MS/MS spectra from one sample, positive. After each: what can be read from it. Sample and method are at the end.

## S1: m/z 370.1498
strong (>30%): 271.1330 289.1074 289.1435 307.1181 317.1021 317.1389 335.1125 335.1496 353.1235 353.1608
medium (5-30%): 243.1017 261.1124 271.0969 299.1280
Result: Losses from the precursor: NH3 to 353.1235, H2O + NH3 to 335.1125. Likely formula C17H20O8 ([M+NH4]+, ion C17H24NO8+). Confidence 0.87. Retention time: 4.1 min.

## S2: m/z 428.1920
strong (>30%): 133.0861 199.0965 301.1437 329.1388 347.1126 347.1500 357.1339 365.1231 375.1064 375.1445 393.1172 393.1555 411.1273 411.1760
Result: Losses from the precursor: H2O + NH3 to 393.1555. Fragments: 393.1555 C20H25O8+, 375.1445 C20H23O7+, 347.1500 C19H23O6+, 347.1126 C18H19O7+, 329.1388 C19H21O5+, 199.0965 C10H15O4+. [M+NH4]+ of C20H26O9; a weak lead is Bruceine D, CC1=CC(=O)C(O)C2(C)C1CC1OC(=O)C(O)C3(O)C4(C)OCC13C2C(O)C4O or something close to it. Confidence 0.53. Retention time: 4.1 min.
Ranked candidates for C20H26O9 [M+NH4]+: Bruceine D, CC1=CC(=O)C(O)C2(C)C1CC1OC(=O)C(O)C3(O)C4(C)OCC13C2C(O)C4O, p=0.10; something else, p=0.90

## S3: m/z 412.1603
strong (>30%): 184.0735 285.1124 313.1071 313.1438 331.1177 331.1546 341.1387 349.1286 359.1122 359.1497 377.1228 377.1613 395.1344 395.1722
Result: Losses from the precursor: NH3 to 395.1344, H2O + NH3 to 377.1228. Retention time: 4.3 min.

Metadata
Source given for the study: Ocean Environmental Samples
Mass spectrometer: Q Exactive
Study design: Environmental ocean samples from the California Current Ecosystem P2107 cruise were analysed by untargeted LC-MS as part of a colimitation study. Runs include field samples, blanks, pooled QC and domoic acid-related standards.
Sample metadata: method: Q Exactive
Dataset: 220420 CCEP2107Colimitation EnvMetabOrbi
Tags: Ocean
MassIVE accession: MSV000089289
